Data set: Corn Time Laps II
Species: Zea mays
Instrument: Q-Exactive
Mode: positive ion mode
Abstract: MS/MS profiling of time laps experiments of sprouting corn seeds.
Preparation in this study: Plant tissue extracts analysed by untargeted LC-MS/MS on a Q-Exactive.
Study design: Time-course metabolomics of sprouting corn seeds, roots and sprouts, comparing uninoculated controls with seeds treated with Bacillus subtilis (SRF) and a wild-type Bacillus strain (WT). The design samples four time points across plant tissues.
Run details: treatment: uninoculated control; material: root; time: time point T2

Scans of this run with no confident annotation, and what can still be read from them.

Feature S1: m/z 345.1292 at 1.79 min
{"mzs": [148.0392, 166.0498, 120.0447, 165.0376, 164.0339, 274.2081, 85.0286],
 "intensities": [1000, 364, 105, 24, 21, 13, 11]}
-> C14H21N2O8+; most likely C14H17NO8 as [M+NH4]+. No structure assigned. (p = 0.88).
Possible structures for C14H17NO8 [M+NH4]+ (probability): HBOA + O-Hex, O=C1Nc2ccccc2OC1OC1OC(CO)C(O)C(O)C1O (23%); O=C1Oc2ccccc2NC1OC1OC(CO)C(O)C(O)C1O (7%); O=C1C(OC2OC(CO)C(O)C(O)C2O)c2ccccc2N1O (in silico) (7%); not listed (63%)
Fragment ions: 120.0447 = C7H6NO+; 148.0392 = C8H6NO2+; 166.0498 = C8H8NO3+

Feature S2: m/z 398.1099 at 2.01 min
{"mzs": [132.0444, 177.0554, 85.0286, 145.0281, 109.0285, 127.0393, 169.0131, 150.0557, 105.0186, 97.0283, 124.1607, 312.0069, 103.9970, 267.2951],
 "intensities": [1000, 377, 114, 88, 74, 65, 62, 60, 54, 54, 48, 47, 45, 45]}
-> Ion formula probably C17H20NO10+. This scan alone may not settle the call. (p = 0.65).
Possible structures for C17H19NO10 [M+H]+ (probability): O=C(O)CC(=O)OCC1OC(OC2C(O)=Nc3ccccc32)C(O)C(O)C1O (in silico) (11%); not listed (89%)
Fragment ions: 85.0286 = C4H5O2+; 97.0283 = C5H5O2+; 103.9970 = C2H2NO4+; 105.0186 = C3H5O4+; 109.0285 = C6H5O2+; 127.0393 = C6H7O3+; 132.0444 = C8H6NO+; 145.0281 = C9H5O2+; 150.0557 = C8H8NO2+; 169.0131 = C7H5O5+; 177.0554 = C10H9O3+

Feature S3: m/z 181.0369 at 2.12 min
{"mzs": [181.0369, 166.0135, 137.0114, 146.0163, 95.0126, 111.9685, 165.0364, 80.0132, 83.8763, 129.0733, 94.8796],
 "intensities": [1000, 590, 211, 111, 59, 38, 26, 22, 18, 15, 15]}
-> Reads as calcium adduct ion (CaC2H11N3O4+). (p = 0.57)

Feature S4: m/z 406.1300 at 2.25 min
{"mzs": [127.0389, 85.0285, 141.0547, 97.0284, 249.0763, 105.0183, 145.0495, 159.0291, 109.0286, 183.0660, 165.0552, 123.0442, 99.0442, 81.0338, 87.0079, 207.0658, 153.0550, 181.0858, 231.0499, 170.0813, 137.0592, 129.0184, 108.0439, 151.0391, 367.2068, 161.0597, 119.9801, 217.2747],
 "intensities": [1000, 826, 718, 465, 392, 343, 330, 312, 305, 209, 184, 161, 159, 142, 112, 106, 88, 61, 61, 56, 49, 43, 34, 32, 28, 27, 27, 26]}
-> Low-mass fragments fit 170.0813 C8H12NO3+, 159.0291 C6H7O5+, 153.0550 C8H9O3+, 141.0547 C7H9O3+, 127.0389 C6H7O3+, 123.0442 C7H7O2+, 109.0286 C6H5O2+, 105.0183 C3H5O4+, 99.0442 C5H7O2+, 97.0284 C5H5O2+, 87.0079 C3H3O3+, 85.0285 C4H5O2+, 81.0338 C5H5O+. Formula candidates: C23H20NO6+ (98% of fragment height).

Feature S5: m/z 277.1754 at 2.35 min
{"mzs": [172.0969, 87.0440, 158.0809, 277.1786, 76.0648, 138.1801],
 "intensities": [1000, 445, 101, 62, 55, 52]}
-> Ion formula probably C12H25N2O5+. (p = 0.90).
Fragment ions: 87.0440 = C4H7O2+; 158.0809 = C7H12NO3+; 172.0969 = C8H14NO3+; 277.1786 = C12H25N2O5+ precursor

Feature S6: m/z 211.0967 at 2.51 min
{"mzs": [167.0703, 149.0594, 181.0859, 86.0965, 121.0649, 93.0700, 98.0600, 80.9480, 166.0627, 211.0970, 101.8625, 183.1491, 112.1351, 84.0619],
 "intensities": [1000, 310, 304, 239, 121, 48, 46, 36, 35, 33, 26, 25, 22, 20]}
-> Losses from the precursor: CH2O to 181.0859. Low-mass fragments fit 121.0649 C8H9O+.

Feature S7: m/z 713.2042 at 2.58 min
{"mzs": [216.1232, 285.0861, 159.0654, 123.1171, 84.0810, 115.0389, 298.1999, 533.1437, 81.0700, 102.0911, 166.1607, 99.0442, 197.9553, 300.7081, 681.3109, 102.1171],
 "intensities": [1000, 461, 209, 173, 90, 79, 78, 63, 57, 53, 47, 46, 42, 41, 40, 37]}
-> Low-mass fragments fit 159.0654 C7H11O4+, 123.1171 C9H15+, 115.0389 C5H7O3+, 102.0911 C5H12NO+, 84.0810 C5H10N+, 81.0700 C6H9+. Formula candidates: C30H37N2O18+ (76% of fragment height).

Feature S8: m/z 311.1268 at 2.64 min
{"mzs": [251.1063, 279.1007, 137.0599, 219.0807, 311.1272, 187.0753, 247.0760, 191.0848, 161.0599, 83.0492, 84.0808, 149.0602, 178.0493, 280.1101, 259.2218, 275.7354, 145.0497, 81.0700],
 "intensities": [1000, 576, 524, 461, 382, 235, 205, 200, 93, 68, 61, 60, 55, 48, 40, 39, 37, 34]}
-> Ion formula probably C19H19O4+. This scan alone may not settle the call. (p = 0.87).
Fragment ions: 83.0492 = C5H7O+; 137.0599 = C8H9O2+; 149.0602 = C9H9O2+; 161.0599 = C10H9O2+; 187.0753 = C12H11O2+; 191.0848 = C15H11+; 219.0807 = C16H11O+; 247.0760 = C17H11O2+; 251.1063 = C17H15O2+; 279.1007 = C18H15O3+; 311.1272 = C19H19O4+ precursor

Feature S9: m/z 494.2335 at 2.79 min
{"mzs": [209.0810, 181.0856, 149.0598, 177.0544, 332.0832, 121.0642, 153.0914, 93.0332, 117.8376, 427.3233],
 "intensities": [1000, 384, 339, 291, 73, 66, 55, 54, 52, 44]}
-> Low-mass fragments fit 153.0914 C9H13O2+, 93.0332 C6H5O+. Formula candidates: C32H32NO4+ (89% of fragment height).

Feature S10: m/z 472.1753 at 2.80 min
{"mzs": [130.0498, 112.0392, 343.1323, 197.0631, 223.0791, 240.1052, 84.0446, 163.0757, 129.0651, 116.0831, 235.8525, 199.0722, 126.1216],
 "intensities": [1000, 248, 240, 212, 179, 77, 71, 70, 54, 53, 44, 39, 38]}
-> Ion formula probably C20H30N3O8S+. (p = 0.66).
Fragment ions: 84.0446 = C4H6NO+; 112.0392 = C5H6NO2+; 129.0651 = C5H9N2O2+; 130.0498 = C5H8NO3+; 163.0757 = C10H11O2+; 197.0631 = C10H13O2S+; 223.0791 = C12H15O2S+; 240.1052 = C12H18NO2S+; 343.1323 = C15H23N2O5S+

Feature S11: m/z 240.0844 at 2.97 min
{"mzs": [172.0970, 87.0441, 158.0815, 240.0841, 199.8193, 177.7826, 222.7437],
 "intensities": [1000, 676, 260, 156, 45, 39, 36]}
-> Ion formula probably C9H15NNaO5+. Another ion of the same compound would help confirm this. (p = 0.73).
Fragment ions: 87.0441 = C4H7O2+; 158.0815 = C7H12NO3+; 172.0970 = C8H14NO3+; 240.0841 = C9H15NNaO5+ precursor

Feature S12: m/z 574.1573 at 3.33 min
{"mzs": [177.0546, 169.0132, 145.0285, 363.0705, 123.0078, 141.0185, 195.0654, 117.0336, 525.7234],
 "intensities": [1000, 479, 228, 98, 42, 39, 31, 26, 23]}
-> Ion formula probably C27H28NO13+. (p = 0.66).
Fragment ions: 145.0285 = C9H5O2+; 169.0132 = C7H5O5+; 177.0546 = C10H9O3+; 363.0705 = C17H15O9+

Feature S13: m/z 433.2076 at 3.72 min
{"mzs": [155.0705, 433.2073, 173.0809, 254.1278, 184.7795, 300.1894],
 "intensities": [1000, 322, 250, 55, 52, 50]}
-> Tentatively 1,4,7,14,17,20-hexaoxacyclohexacosane-8,13,21,26-tetrone, O=C1CCCCC(=O)OCCOCCOC(=O)CCCCC(=O)OCCOCCO1 (C20H32O10, [M+H]+). Likely class: Carboxylic acids and derivatives. This scan alone may not settle the call. (p = 0.59).
Possible structures for C20H32O10 [M+H]+ (probability): 1,4,7,14,17,20-hexaoxacyclohexacosane-8,13,21,26-tetrone, O=C1CCCCC(=O)OCCOCCOC(=O)CCCCC(=O)OCCOCCO1 (59%); not listed (41%)
Fragment ions: 155.0705 = C8H11O3+; 173.0809 = C8H13O4+; 433.2073 = C20H33O10+ precursor

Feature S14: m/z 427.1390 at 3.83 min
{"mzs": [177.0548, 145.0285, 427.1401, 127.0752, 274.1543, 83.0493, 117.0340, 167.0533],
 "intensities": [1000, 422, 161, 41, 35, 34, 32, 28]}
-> Ion formula probably C23H23O8+. (p = 0.84).
Possible structures (probability): Diferuloyl glycerol, COc1cc(C=CC(=O)OCC(O)COC(=O)C=Cc2ccc(O)c(OC)c2)ccc1O as [M+H-H2O]+ (24%); COc1cc(C=CC(=O)C(CC(=O)O)=C(O)C=Cc2ccc(O)c(OC)c2)ccc1O as [M+H]+ (5%); 1,2-diferuloyl-glycerol, COc1cc(C=CC(=O)OCC(CO)OC(=O)C=Cc2ccc(O)c(OC)c2)ccc1O as [M+H-H2O]+ (4%); not listed (67%)
Fragment ions: 127.0752 = C7H11O2+; 145.0285 = C9H5O2+; 177.0548 = C10H9O3+; 427.1401 = C23H23O8+ precursor

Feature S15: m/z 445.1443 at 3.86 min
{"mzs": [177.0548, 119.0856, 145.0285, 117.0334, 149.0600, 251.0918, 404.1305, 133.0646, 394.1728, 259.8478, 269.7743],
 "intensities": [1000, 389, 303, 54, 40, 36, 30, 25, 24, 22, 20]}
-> Low-mass fragments fit 119.0856 C9H11+. Formula candidates: C18H25N2O11+ (87% of fragment height).
